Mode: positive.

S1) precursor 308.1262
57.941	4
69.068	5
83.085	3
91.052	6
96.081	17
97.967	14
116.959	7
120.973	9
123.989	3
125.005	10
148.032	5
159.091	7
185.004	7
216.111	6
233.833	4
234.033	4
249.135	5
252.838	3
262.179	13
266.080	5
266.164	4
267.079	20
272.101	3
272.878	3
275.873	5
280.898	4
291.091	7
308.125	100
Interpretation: Losses from the precursor: C3H6 to 266.080. By mass alone: 159.091 C10H11N2+, 96.081 C6H10N+, 83.085 C6H11+. Commonly read as 159.091 (tryptophan immonium), though other structures fit.

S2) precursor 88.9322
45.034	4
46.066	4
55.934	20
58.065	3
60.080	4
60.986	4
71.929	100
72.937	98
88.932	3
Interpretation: Reads as inorganic or metal-containing ion. (p = 0.80).

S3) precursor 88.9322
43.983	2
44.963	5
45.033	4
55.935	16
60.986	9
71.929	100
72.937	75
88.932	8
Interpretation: Reads as inorganic or metal-containing ion. (p = 0.80).

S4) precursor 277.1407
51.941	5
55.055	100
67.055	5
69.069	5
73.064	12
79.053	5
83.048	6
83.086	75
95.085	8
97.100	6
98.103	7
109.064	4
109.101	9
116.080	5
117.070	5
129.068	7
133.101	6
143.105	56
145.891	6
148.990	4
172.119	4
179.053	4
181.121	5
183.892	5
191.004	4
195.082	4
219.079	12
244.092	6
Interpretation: By mass alone: 133.101 C10H13+, 109.101 C8H13+, 97.100 C7H13+, 95.085 C7H11+, 79.053 C6H7+.

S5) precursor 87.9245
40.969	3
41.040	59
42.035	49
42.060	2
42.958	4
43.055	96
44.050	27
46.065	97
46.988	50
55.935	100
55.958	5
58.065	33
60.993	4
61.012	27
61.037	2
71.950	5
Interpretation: Unknown.

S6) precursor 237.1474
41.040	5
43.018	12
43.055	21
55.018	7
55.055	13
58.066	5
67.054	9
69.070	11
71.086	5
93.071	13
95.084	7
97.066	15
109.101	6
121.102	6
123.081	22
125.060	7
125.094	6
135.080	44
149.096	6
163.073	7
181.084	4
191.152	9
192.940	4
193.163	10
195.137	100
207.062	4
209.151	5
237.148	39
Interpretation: Best ion formula, uncertain: C14H21O3+. This spectrum alone may not be enough to confirm it. (p = 0.61).
Peak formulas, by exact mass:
- 237.148 C14H21O3+ precursor
- 195.137 C12H19O2+
- 149.096 C10H13O+
- 135.080 C9H11O+
- 125.060 C7H9O2+
- 123.081 C8H11O+
- 109.101 C8H13+
- 71.086 C5H11+
- 69.070 C5H9+
- 67.054 C5H7+
- 55.055 C4H7+
- 55.018 C3H3O+
- 43.055 C3H7+
- 43.018 C2H3O+

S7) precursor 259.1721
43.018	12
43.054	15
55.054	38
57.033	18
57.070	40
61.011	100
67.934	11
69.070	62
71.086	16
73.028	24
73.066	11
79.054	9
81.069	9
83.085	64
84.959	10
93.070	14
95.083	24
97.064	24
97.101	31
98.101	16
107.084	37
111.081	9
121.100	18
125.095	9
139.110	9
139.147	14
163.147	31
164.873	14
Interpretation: By mass alone: 97.101 C7H13+, 83.085 C6H11+, 73.028 C3H5O2+, 71.086 C5H11+, 57.070 C4H9+, 57.033 C3H5O+, 55.054 C4H7+, 43.054 C3H7+, 43.018 C2H3O+.

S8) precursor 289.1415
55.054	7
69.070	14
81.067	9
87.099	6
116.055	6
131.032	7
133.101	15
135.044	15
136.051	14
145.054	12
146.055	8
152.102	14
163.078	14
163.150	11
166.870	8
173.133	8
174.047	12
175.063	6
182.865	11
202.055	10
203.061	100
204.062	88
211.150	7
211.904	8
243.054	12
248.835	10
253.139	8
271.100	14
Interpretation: By mass alone: 133.101 C10H13+, 55.054 C4H7+.

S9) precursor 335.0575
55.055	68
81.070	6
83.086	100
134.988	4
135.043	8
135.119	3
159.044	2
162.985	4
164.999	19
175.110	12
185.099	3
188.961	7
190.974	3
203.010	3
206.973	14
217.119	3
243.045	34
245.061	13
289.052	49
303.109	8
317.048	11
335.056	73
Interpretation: Losses from the precursor: CH2O2 to 289.052. By mass alone: 83.086 C6H11+, 81.070 C6H9+, 55.055 C4H7+. Ranked ion formulas (unconfirmed): C11H16ClN4O4S+ 0.12.

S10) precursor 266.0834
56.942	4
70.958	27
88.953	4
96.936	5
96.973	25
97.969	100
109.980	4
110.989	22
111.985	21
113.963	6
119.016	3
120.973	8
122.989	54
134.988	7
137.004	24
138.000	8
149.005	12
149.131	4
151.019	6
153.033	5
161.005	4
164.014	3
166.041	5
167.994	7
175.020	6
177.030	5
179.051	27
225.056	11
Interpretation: Ranked ion formulas (unconfirmed): C13H16NO3S+ 0.08.

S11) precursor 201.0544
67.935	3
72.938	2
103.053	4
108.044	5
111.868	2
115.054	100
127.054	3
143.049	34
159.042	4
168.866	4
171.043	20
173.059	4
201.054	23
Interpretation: Ion formula C12H9O3+; adduct and structure open. Class: Benzodioxoles. (p = 1.00).
Peak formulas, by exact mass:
- 201.054 C12H9O3+ precursor
- 171.043 C11H7O2+
- 143.049 C10H7O+
- 115.054 C9H7+
- 103.053 C8H7+
Structure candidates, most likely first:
- 0.30 Piperic Acid, O=C(O)C=CC=Cc1ccc2c(c1)OCO2 as [M+H-H2O]+
- 0.03 4-(1,3-benzodioxol-5-ylmethylidene)cyclobut-2-en-1-one, O=C1C=CC1=Cc1ccc2c(c1)OCO2 as [M+H]+
- 0.67 not listed

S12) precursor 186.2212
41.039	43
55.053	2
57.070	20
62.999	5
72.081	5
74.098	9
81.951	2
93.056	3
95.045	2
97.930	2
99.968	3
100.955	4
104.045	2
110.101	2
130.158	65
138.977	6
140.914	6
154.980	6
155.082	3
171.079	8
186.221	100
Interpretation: Best ion formula, uncertain: C12H28N+. This spectrum alone may not be enough to confirm it. (p = 0.83).
Peak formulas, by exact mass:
- 186.221 C12H28N+ precursor
- 130.158 C8H20N+
- 72.081 C4H10N+
- 57.070 C4H9+
- 41.039 C3H5+

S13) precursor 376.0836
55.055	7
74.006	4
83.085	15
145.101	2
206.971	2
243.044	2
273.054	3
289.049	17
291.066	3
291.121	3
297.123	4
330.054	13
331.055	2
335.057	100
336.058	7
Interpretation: By mass alone: 83.085 C6H11+, 55.055 C4H7+.

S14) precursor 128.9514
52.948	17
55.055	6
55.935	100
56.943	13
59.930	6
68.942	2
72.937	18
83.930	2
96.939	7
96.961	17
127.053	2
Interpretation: Reads as inorganic or metal-containing ion. (p = 0.80).

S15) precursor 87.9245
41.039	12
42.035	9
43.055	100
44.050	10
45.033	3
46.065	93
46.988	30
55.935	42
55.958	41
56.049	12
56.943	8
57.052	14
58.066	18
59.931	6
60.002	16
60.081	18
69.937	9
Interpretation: Unassigned.

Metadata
Organism or sample type: Homo sapiens
Acquired on: 6545 Q-TOF LC/MS
Study: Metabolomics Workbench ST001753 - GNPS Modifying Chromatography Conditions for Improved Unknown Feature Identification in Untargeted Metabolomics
Keywords: GNPS
